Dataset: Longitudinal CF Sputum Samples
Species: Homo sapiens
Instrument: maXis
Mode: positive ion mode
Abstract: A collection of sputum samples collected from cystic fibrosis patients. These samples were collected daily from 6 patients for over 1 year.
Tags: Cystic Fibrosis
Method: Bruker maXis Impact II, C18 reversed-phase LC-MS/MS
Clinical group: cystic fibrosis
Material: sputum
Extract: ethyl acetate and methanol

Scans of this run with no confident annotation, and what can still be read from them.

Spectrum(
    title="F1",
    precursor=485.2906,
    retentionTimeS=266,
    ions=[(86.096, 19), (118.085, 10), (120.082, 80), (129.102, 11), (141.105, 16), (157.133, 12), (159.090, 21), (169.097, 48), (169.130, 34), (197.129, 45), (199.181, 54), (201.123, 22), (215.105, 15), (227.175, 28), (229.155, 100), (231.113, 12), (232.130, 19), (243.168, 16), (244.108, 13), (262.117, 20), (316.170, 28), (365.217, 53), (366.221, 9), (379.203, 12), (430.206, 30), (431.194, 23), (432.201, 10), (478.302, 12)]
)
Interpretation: Small ions: 169.097 C8H13N2O2+, 86.096 C5H12N+. Often a marker: 86.096 (leucine or isoleucine immonium); isomers are possible.

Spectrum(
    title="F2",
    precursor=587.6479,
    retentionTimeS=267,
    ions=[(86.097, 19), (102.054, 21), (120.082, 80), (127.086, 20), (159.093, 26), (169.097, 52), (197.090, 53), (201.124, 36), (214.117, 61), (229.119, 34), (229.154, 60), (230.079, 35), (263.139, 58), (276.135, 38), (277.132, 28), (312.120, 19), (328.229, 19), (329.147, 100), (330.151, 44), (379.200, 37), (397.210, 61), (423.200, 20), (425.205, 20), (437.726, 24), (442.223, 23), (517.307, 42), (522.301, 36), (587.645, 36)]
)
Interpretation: Small ions: 169.097 C8H13N2O2+, 86.097 C5H12N+. Often a marker: 86.097 (leucine or isoleucine immonium); isomers are possible.

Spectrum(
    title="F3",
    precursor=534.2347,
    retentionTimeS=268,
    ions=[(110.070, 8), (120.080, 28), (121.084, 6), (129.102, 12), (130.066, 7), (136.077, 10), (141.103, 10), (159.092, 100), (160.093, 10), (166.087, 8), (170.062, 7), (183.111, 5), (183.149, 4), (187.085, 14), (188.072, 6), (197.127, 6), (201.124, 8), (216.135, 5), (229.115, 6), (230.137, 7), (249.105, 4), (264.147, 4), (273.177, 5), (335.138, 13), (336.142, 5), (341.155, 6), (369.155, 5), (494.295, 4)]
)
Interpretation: Ion formula probably C28H32N5O6+. Confidence 0.53.

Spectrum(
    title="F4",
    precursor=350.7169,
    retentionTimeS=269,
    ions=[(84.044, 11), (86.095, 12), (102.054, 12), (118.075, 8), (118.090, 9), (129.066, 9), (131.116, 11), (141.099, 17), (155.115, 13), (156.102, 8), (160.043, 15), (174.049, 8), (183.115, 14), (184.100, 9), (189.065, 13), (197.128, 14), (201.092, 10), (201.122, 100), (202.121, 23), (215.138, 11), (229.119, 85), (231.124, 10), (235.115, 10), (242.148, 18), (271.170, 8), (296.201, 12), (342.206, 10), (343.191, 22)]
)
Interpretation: Small ions: 129.066 C5H9N2O2+, 84.044 C4H6NO+.

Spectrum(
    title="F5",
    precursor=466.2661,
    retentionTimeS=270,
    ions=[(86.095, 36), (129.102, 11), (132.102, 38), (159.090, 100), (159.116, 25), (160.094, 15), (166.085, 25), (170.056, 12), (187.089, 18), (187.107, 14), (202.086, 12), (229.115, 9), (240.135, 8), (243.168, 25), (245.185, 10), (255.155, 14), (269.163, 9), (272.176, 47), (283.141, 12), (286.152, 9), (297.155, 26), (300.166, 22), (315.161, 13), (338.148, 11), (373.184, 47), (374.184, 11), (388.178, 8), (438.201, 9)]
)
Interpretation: Small ions: 132.102 C6H14NO2+, 129.102 C6H13N2O+.

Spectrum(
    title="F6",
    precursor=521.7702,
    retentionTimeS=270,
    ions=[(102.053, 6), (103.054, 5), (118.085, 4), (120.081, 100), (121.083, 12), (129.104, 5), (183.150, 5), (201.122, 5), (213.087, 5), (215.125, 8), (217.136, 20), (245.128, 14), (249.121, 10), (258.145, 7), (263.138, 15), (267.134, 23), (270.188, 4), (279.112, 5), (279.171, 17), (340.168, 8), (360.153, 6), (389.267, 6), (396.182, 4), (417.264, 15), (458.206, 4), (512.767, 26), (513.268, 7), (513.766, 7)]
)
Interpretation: Small ions: 120.081 C8H10N+, 103.054 C8H7+. Often a marker: 120.081 (phenylalanine immonium); isomers are possible.

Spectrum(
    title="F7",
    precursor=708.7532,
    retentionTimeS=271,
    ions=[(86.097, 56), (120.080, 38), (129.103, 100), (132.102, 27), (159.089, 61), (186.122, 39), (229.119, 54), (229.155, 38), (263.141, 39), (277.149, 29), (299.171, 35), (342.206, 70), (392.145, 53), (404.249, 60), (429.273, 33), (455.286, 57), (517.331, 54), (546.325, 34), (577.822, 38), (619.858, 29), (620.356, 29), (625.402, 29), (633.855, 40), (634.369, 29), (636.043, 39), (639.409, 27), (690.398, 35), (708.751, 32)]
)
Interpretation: Small ions: 132.102 C6H14NO2+, 129.103 C6H13N2O+, 86.097 C5H12N+. Often a marker: 86.097 (leucine or isoleucine immonium); isomers are possible.

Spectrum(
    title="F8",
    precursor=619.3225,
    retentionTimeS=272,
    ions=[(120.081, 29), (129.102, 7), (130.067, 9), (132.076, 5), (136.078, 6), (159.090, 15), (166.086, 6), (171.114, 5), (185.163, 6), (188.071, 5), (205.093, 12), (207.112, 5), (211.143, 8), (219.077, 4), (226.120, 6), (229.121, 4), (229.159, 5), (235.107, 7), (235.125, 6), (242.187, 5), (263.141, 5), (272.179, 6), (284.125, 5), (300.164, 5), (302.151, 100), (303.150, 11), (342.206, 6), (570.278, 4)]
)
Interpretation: Small ions: 129.102 C6H13N2O+, 120.081 C8H10N+. Often a marker: 120.081 (phenylalanine immonium); isomers are possible.

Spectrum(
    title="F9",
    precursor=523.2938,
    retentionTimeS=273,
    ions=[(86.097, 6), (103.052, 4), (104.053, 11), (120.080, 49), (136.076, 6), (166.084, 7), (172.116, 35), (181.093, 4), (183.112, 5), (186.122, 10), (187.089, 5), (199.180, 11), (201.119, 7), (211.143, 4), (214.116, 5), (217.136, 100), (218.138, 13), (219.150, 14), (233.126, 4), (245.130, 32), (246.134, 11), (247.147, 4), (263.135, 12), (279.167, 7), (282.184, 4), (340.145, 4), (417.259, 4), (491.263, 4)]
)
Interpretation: C26H43N4O5S+; most likely C26H42N4O5S as [M+H]+. No structure assigned. Confidence 0.78.
Ranked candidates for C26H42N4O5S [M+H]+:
CNC(=O)C(Cc1ccccc1)NC(=O)C(CC(C)C)NC(=O)C(CCSC)NC(=O)OC(C)(C)C 8%
CCC(C)C(NC(=O)C(N)CCSC)C(=O)NC(Cc1ccccc1)C(=O)NC(CC(C)C)C(=O)O (in silico) 4%
not listed 88%

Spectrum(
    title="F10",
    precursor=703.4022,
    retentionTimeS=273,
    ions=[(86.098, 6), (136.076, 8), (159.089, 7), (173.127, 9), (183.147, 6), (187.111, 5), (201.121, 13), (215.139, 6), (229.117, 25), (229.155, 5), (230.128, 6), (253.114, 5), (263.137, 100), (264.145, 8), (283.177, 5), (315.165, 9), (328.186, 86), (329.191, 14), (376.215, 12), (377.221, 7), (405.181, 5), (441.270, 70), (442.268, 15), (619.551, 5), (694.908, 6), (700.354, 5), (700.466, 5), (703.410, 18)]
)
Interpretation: C35H55N6O9+; most likely C35H54N6O9 as [M+H]+. No structure assigned. A better scan would help confirm this. Confidence 0.86.

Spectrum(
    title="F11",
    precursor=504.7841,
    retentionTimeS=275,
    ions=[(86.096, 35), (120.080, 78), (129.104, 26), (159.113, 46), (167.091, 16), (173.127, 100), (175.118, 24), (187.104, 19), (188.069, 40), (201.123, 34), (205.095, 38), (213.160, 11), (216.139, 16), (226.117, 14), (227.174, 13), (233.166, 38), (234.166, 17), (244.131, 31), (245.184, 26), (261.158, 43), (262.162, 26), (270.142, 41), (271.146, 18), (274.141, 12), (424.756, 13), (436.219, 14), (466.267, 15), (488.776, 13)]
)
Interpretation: Small ions: 159.113 C7H15N2O2+, 120.080 C8H10N+, 86.096 C5H12N+. Often a marker: 120.080 (phenylalanine immonium), 86.096 (leucine or isoleucine immonium); isomers are possible.

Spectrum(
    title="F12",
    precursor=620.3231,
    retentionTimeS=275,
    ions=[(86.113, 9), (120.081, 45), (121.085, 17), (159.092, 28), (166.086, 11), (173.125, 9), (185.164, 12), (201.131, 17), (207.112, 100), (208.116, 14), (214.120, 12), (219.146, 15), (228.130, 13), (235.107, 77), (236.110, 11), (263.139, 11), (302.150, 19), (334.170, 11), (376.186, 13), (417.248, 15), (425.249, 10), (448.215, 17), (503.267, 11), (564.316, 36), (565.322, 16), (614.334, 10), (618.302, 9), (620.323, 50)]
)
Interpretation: Small ions: 159.092 C10H11N2+, 120.081 C8H10N+. Often a marker: 159.092 (tryptophan immonium), 120.081 (phenylalanine immonium); isomers are possible.

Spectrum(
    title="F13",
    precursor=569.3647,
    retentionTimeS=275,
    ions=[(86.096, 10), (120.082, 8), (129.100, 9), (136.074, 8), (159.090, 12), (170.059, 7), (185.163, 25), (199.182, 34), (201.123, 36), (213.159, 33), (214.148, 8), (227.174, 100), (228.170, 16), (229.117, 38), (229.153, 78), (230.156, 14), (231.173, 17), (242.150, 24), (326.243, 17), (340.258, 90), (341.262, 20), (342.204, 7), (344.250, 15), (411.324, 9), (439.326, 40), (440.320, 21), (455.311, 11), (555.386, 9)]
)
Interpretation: Ion formula probably C27H49N6O7+. A better scan would help confirm this. Confidence 0.80.

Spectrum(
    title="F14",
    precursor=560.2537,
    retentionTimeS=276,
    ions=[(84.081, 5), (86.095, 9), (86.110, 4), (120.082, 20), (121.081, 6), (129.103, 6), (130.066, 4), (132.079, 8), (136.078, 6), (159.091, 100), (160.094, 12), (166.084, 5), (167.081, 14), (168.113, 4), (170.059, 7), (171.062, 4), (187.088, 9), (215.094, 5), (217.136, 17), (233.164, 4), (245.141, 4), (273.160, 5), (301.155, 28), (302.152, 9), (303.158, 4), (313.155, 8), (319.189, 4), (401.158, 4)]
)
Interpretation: C27H38N5O6S+; most likely C27H37N5O6S as [M+H]+. No structure assigned. A better scan would help confirm this. Confidence 0.74.

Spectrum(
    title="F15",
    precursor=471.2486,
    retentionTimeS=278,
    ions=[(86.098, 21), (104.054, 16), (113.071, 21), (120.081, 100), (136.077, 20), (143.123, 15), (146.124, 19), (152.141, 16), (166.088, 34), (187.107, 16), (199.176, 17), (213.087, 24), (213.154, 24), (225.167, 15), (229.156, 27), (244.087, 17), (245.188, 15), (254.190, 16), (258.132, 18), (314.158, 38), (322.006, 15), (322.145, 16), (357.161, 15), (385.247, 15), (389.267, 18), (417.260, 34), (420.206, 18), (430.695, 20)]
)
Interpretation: Small ions: 120.081 C8H10N+, 113.071 C5H9N2O+. Often a marker: 120.081 (phenylalanine immonium); isomers are possible.

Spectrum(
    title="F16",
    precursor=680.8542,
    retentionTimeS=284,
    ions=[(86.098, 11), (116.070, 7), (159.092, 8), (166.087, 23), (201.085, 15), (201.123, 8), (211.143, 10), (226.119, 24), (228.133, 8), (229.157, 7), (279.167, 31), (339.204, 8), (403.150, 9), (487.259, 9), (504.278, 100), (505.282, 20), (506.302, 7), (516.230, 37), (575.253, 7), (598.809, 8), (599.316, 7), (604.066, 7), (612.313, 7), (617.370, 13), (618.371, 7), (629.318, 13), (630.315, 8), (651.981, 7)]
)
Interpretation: Small ions: 166.087 C9H12NO2+, 159.092 C10H11N2+, 116.070 C5H10NO2+.

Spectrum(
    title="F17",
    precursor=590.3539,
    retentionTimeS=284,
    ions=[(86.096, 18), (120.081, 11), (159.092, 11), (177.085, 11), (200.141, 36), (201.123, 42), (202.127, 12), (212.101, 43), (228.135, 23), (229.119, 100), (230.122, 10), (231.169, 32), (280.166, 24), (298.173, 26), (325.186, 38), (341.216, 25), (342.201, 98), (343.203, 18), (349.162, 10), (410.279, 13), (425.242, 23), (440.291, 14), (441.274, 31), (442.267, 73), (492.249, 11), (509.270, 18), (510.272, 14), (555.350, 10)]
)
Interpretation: Small ions: 159.092 C10H11N2+, 120.081 C8H10N+.

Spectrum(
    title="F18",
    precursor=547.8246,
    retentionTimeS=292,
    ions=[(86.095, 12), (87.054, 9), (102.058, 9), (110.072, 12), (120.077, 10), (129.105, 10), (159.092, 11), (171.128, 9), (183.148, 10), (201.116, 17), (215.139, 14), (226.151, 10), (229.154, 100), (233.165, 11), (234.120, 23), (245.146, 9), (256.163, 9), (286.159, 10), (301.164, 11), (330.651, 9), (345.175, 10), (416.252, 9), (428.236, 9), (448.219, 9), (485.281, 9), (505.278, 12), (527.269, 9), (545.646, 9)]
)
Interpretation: Small ions: 159.092 C10H11N2+.

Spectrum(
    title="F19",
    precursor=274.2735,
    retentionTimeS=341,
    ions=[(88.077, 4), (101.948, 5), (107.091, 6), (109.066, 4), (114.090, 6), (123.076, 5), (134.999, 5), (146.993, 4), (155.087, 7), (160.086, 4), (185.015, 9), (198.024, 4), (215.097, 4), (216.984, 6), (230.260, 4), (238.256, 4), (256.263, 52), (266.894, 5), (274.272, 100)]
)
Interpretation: Losses from the precursor: H2O to 256.263. Ion formula probably C16H36NO2+. Confidence 0.90.
